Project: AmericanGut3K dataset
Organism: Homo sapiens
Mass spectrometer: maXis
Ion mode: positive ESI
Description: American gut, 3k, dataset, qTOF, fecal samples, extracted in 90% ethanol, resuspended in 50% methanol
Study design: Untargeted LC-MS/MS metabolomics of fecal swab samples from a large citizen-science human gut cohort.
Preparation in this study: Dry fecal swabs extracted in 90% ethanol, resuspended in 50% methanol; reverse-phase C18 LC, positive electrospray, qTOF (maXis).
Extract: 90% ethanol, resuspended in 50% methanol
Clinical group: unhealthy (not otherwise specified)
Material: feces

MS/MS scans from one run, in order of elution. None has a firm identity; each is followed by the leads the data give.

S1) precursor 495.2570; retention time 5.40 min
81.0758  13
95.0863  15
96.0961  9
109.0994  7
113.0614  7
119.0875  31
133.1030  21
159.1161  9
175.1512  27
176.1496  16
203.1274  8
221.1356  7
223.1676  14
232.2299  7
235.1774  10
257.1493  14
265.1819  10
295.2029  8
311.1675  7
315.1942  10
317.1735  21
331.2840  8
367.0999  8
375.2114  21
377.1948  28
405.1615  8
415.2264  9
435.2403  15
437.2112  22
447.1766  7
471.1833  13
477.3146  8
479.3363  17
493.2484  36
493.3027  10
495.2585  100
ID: Ion formula probably C24H40NaO9+. A better scan would help confirm this.

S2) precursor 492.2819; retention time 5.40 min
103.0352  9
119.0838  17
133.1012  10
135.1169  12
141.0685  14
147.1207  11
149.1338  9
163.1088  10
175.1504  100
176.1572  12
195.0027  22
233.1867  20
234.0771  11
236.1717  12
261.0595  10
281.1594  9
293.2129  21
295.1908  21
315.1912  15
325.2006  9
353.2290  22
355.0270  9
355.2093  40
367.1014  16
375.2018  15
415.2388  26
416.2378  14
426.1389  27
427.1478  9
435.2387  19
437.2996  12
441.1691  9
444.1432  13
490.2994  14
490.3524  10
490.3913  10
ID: Composition C23H42NO10+; not identified further. A better scan would help confirm this.

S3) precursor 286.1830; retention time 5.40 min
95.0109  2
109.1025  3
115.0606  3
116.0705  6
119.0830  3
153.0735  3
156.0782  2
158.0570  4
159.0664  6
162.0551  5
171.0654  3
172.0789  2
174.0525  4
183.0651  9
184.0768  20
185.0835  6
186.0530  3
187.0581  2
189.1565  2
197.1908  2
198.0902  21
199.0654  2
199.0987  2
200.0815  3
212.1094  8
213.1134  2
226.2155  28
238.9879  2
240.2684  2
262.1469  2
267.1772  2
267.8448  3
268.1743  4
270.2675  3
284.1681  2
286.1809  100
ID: Neutral losses: H2O to 268.1743. Fragments with one fitting formula: 116.0705 C5H10NO2+.

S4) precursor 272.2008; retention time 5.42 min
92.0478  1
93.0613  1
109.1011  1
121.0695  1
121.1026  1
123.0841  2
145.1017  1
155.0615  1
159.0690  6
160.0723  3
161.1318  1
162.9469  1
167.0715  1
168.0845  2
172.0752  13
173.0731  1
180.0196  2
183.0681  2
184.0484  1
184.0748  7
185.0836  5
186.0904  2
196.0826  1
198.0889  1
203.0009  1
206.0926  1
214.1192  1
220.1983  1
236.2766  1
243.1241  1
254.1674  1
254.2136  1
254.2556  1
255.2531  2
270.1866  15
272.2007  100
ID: Fragments with one fitting formula: 145.1017 C11H13+, 109.1011 C8H13+.

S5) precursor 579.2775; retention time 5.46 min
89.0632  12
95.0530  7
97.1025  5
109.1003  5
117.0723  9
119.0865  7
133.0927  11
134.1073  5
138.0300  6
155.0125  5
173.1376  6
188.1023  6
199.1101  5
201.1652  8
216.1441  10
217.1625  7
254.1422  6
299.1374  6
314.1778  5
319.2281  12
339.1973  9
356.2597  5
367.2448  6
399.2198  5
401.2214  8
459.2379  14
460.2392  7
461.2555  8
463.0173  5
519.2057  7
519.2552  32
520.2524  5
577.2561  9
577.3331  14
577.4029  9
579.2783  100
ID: Ion formula probably C28H44NaO11+. A better scan would help confirm this.

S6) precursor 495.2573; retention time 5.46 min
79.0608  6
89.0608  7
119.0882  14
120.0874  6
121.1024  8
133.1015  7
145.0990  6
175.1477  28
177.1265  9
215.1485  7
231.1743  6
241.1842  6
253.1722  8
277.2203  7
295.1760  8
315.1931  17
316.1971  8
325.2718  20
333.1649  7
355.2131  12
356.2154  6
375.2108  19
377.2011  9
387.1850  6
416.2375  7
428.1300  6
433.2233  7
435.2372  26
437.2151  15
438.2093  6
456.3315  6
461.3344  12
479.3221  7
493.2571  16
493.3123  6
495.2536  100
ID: Neutral losses: C2H4O2 to 435.2372. Fragments with one fitting formula: 133.1015 C10H13+, 121.1024 C9H13+, 89.0608 C4H9O2+.

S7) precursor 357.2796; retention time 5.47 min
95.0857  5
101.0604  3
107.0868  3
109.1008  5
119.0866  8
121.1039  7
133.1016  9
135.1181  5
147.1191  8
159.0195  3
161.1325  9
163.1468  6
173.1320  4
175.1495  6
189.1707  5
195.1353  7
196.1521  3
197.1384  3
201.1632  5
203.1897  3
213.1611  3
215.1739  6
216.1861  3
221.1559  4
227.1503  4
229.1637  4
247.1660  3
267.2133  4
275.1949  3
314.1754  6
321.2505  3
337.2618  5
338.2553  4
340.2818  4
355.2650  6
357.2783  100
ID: Composition C24H37O2+; not identified further.

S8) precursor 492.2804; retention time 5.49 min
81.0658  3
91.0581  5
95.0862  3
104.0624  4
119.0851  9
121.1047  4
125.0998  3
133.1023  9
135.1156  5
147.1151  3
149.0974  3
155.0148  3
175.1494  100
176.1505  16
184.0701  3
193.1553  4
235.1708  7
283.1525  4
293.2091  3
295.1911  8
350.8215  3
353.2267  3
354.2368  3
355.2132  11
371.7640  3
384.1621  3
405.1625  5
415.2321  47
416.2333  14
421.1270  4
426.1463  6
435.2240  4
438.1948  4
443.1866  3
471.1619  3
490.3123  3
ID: Ion C23H42NO10+, likely [M+NH4]+ of C23H38O10; structure open. A better scan would help confirm this. Estimated probability 0.87.
Peak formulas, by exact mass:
- 435.2240: C20H35O10+ (loss of C3H7N)
- 355.2132: C19H31O6+
- 295.1911: C17H27O4+
- 235.1708: C15H23O2+
- 175.1494: C13H19+
- 133.1023: C10H13+
- 119.0851: C9H11+

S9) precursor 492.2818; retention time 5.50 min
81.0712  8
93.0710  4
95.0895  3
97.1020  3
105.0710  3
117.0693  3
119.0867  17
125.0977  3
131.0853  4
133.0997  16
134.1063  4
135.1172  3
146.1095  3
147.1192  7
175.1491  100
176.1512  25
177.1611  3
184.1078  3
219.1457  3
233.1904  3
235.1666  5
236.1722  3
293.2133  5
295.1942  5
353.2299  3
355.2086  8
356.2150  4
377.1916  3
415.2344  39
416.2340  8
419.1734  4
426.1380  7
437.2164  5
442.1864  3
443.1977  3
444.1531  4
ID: Ion C23H42NO10+, likely [M+NH4]+ of C23H38O10; structure open. A better scan would help confirm this. Estimated probability 0.87.
Peak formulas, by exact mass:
- 415.2344: C21H35O8+ (loss of C2H7NO2)
- 293.2133: C18H29O3+
- 175.1491: C13H19+
- 119.0867: C9H11+
- 81.0712: C6H9+

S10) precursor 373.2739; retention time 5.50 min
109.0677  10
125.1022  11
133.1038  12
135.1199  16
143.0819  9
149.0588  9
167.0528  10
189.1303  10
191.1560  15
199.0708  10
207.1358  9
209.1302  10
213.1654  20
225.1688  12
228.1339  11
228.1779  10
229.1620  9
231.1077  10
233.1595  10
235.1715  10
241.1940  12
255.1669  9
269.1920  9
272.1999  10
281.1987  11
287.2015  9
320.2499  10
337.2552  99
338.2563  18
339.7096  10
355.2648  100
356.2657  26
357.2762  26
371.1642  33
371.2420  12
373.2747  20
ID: Composition C24H37O3+; not identified further.

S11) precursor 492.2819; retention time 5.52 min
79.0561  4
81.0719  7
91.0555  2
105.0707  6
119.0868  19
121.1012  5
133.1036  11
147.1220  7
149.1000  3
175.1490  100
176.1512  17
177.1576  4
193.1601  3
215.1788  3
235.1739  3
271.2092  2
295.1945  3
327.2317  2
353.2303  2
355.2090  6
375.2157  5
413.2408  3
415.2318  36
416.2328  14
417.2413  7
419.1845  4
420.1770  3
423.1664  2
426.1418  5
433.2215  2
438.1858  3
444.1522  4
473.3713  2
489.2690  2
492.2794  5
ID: Ion C23H42NO10+, likely [M+NH4]+ of C23H38O10; structure open. A better scan would help confirm this. Estimated probability 0.87.
Peak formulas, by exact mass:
- 492.2794: precursor
- 175.1490: C13H19+
- 121.1012: C9H13+
- 119.0868: C9H11+
- 105.0707: C8H9+

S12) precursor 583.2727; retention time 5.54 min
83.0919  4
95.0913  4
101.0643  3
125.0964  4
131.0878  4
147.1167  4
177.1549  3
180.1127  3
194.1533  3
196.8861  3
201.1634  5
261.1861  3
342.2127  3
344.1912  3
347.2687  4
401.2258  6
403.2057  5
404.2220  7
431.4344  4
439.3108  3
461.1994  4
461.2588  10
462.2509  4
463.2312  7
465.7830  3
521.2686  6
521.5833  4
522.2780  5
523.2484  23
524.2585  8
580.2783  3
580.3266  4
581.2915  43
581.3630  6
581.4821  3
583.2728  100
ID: Ion formula probably C27H44NaO12+. A better scan would help confirm this.

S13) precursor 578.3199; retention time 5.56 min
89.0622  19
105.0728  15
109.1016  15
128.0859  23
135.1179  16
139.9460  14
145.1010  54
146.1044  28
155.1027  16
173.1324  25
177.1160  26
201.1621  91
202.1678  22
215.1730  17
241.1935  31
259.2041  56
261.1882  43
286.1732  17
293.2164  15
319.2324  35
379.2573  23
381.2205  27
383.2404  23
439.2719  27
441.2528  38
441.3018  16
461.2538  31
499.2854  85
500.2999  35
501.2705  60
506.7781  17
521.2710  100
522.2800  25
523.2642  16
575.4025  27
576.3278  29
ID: Ion formula probably C27H48NO12+. A better scan would help confirm this.

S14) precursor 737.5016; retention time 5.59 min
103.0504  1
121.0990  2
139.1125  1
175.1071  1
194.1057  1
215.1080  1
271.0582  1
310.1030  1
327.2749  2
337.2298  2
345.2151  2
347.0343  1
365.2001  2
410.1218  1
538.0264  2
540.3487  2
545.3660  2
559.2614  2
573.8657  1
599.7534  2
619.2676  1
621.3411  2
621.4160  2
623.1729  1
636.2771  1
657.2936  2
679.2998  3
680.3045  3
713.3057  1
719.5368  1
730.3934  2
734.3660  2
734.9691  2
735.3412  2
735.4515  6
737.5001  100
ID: Fragments with one fitting formula: 139.1125 C9H15O+, 103.0504 C3H7N2O2+.

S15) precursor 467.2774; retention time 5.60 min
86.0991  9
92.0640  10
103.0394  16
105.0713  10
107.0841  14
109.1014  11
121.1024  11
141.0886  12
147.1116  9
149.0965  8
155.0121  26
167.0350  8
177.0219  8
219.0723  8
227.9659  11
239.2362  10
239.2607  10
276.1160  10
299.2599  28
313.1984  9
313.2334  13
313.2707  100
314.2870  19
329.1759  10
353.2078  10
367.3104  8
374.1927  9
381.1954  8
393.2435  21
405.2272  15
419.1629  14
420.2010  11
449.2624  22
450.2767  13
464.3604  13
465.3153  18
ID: Ion formula probably C22H44O8P+. A better scan would help confirm this.

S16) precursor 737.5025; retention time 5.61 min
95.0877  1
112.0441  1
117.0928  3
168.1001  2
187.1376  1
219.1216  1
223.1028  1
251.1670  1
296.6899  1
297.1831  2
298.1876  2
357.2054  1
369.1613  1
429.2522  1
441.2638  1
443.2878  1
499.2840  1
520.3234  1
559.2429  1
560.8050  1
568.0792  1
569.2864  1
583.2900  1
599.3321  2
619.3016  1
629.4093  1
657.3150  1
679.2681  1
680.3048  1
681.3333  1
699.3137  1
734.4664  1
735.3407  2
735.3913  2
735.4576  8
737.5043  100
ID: Composition C36H74NaO13+; not identified further. This ion alone may not settle the call.
